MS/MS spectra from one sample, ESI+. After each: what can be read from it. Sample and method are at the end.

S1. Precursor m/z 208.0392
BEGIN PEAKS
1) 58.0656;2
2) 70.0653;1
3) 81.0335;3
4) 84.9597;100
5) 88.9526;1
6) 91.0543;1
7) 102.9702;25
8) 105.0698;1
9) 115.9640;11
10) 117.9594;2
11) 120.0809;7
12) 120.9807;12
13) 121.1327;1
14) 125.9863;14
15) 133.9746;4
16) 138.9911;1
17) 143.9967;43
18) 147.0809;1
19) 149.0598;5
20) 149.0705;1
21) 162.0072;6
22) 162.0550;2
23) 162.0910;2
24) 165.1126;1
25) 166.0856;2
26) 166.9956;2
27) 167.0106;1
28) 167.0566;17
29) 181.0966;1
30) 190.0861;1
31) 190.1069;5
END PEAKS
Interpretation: Probably not a sample metabolite as such: calcium adduct ion, CaC7H10N3O2+. Elutes at 6.1 min.

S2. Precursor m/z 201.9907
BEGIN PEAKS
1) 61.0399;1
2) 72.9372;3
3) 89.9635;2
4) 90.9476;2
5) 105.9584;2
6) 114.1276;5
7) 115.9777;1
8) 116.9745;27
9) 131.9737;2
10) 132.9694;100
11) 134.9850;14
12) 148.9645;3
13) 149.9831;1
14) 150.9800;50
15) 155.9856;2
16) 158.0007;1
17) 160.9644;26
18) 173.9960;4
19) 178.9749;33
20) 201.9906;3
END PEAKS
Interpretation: Reads as inorganic or metal-containing ion. Elutes at 6.2 min.

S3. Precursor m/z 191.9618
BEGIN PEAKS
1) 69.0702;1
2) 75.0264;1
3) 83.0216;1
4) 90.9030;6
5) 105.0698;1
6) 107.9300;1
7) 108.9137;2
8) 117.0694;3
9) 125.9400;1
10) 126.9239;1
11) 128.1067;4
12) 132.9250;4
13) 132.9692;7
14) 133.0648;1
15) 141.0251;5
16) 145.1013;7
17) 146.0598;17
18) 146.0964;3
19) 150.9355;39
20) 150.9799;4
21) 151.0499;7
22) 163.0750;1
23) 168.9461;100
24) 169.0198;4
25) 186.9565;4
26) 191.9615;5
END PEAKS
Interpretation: Probably not a sample metabolite as such: iron adduct ion, FeC3H7N3OCl+. Elutes at 6.1 min.

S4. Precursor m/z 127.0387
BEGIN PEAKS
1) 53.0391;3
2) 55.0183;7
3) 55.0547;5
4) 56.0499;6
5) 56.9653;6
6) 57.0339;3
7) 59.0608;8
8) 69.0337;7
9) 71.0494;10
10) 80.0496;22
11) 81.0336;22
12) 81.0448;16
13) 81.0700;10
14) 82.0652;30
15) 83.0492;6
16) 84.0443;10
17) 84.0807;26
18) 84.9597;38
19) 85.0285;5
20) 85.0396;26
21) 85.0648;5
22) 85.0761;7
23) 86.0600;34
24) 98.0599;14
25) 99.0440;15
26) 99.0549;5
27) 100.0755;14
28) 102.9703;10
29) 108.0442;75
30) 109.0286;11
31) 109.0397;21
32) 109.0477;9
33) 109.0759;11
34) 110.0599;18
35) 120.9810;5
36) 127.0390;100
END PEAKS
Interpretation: Losses from the precursor: H2O to 109.0286, CO to 99.0440, CH2O2 to 81.0336. Fragments with one fitting formula: 109.0286 C6H5O2+, 99.0440 C5H7O2+, 85.0396 C3H5N2O+, 85.0285 C4H5O2+, 83.0492 C5H7O+, 81.0448 C4H5N2+, 81.0336 C5H5O+, 71.0494 C4H7O+, 69.0337 C4H5O+, 55.0547 C4H7+, 55.0183 C3H3O+. No confident formula. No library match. Elutes at 6.0 min.

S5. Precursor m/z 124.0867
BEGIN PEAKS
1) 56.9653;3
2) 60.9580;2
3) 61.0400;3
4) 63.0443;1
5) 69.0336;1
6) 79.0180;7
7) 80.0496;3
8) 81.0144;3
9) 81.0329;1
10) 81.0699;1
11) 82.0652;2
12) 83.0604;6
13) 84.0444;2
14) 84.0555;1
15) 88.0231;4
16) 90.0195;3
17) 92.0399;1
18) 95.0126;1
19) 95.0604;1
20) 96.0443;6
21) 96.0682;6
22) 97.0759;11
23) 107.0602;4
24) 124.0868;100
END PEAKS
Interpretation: Composition C6H10N3+; not identified further. Elutes at 6.1 min.

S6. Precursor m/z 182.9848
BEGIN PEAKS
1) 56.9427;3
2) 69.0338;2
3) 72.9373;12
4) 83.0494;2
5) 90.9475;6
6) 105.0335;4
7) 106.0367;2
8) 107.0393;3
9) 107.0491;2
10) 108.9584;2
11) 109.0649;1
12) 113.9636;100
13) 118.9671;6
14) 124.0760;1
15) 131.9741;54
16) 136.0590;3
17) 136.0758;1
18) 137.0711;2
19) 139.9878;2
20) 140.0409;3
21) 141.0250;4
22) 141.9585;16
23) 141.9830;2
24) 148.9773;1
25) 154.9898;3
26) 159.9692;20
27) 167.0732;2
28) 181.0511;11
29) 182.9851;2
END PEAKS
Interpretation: Reads as inorganic or metal-containing ion. Elutes at 6.1 min.

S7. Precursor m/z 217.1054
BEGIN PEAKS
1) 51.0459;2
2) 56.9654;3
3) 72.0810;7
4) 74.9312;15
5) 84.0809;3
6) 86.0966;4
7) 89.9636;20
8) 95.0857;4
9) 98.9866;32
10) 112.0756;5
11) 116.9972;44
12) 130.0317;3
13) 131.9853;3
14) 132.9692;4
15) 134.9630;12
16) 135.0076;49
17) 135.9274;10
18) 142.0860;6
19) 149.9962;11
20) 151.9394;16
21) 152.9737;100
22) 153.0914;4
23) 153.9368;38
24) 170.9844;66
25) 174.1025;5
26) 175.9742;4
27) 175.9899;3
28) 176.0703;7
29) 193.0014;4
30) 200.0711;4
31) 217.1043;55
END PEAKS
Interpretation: Fragments with one fitting formula: 112.0756 C6H10NO+, 72.0810 C4H10N+. No confident formula. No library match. Elutes at 6.1 min.

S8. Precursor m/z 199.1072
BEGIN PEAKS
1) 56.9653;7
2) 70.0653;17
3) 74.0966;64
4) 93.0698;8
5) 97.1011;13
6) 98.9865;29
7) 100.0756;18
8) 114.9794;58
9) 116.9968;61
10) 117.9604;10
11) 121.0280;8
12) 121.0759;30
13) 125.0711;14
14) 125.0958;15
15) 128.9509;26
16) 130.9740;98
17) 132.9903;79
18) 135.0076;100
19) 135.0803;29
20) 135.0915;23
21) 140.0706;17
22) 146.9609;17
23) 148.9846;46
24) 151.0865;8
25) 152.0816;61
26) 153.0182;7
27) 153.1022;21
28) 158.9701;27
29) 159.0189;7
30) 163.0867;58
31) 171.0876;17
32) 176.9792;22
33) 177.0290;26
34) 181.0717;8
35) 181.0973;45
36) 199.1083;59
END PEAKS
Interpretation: Best ion formula, uncertain: C9H15N2O3+. This ion alone may not settle the call. Some main peaks are unassigned, so the spectrum may be mixed. Elutes at 6.1 min.

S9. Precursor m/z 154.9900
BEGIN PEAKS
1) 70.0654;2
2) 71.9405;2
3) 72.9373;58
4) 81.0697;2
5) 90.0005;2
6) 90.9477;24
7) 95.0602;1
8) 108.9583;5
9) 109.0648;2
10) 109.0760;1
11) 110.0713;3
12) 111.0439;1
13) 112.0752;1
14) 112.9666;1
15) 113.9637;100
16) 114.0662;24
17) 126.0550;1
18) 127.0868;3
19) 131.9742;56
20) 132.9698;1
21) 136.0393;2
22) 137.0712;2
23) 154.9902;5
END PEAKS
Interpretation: Reads as inorganic or metal-containing ion. Elutes at 6.1 min.

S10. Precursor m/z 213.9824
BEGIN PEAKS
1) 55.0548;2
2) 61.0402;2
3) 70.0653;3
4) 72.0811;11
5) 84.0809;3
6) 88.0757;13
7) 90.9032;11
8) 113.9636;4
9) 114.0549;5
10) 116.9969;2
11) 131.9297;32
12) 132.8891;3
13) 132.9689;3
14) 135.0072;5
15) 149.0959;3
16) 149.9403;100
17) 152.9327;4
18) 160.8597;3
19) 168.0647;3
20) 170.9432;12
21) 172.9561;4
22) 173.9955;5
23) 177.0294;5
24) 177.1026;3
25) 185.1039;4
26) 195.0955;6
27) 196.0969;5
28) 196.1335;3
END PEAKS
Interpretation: Reads as inorganic or metal-containing ion. Elutes at 6.0 min.

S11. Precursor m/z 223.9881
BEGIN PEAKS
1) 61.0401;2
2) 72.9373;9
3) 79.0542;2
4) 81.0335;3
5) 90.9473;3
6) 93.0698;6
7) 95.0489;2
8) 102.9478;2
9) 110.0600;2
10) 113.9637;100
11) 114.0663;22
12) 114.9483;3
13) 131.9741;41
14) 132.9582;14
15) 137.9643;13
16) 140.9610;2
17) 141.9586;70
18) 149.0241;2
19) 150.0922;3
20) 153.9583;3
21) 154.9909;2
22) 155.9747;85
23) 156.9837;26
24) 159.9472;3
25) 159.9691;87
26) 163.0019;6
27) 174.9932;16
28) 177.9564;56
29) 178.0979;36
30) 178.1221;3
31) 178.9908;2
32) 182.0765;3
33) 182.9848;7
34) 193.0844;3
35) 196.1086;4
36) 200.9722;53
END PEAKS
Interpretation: Reads as inorganic or metal-containing ion. Elutes at 6.2 min.

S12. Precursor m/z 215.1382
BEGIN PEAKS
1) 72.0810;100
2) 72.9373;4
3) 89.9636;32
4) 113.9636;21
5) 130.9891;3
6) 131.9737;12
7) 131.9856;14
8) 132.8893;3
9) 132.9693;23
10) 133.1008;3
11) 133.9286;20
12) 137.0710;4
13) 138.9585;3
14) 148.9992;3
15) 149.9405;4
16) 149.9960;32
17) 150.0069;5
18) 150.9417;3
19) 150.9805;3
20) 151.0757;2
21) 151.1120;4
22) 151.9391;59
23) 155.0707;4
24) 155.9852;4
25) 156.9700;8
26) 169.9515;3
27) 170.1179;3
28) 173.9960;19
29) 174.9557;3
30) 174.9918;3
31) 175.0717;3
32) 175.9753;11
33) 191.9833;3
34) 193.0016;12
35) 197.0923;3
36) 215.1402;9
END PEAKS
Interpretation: Best ion formula, uncertain: C10H19N2O3+. This ion alone may not settle the call. Some main peaks are unassigned, so the spectrum may be mixed. Elutes at 6.1 min.

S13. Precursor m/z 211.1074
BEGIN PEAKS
1) 68.0494;1 "C4H6N+"
2) 70.0653;22 "C4H8N+"
3) 86.0600;17 "C4H8NO+"
4) 98.0599;6 "C5H8NO+"
5) 111.0437;1
6) 114.0548;6 "C5H8NO2+ (C5H7NO lost)"
7) 147.0250;1
8) 150.9356;1
9) 164.0818;1
10) 167.1174;1
11) 168.9461;3
12) 194.0925;2
13) 211.1075;100 "C10H15N2O3+ (precursor)"
END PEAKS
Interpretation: [M+H]+ of C10H14N2O3; a weak lead is Cyclic-Pro-hyp, O=C1C2CC(O)CN2C(=O)C2CCCN12 or something close to it. Elutes at 6.0 min.
Chance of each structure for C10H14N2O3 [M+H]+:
- 61% Cyclic-Pro-hyp, O=C1C2CC(O)CN2C(=O)C2CCCN12
- 39% something else

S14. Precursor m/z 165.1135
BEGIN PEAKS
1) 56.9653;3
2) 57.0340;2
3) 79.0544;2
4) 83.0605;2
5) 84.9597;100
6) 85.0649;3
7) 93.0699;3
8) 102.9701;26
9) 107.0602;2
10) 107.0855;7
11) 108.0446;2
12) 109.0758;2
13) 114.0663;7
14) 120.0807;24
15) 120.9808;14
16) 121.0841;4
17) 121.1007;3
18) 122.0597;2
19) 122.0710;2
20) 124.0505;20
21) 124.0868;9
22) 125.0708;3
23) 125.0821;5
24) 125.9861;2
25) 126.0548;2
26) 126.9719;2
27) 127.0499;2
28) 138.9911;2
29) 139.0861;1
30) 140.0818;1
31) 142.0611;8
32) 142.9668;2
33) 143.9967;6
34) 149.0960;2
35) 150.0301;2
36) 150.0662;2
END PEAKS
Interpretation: Composition C8H13N4+; not identified further. This scan alone may not settle the call. Some main peaks are unassigned, so the spectrum may be mixed. Elutes at 6.1 min.

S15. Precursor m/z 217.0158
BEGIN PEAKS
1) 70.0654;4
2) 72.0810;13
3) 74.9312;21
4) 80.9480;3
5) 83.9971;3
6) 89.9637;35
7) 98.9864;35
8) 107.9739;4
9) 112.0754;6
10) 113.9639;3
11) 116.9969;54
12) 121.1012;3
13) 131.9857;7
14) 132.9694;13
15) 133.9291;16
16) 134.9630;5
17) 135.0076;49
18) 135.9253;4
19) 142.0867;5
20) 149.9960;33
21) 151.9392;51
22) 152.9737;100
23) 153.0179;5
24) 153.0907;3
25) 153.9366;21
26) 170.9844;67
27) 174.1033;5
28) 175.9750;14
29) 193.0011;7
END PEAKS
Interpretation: Reads as inorganic or metal-containing ion. Elutes at 6.1 min.

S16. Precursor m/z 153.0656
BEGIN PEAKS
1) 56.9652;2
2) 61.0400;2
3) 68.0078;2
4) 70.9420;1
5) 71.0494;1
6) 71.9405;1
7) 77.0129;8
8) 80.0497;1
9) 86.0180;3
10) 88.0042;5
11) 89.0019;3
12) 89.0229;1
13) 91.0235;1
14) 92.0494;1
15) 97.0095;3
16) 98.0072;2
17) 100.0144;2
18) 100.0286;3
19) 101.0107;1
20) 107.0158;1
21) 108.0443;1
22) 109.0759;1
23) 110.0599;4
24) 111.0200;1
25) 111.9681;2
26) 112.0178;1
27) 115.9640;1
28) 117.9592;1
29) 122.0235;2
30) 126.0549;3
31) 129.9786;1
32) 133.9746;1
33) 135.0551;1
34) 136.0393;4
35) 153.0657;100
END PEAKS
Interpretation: [M+H]+ of C7H8N2O2, probably N1-Methyl-2-pyridone-5-carboxamide, Cn1cc(C(N)=O)ccc1=O. Elutes at 6.1 min.

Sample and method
Species: Homo sapiens
Acquired on: Q Exactive
Study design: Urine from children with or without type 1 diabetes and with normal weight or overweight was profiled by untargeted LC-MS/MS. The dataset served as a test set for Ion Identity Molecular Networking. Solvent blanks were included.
Material: urine
Clinical group: type 1 diabetes, overweight
Method: C18 RP-UHPLC, positive mode, Q Exactive
Title: IIN - Seed Urine Data
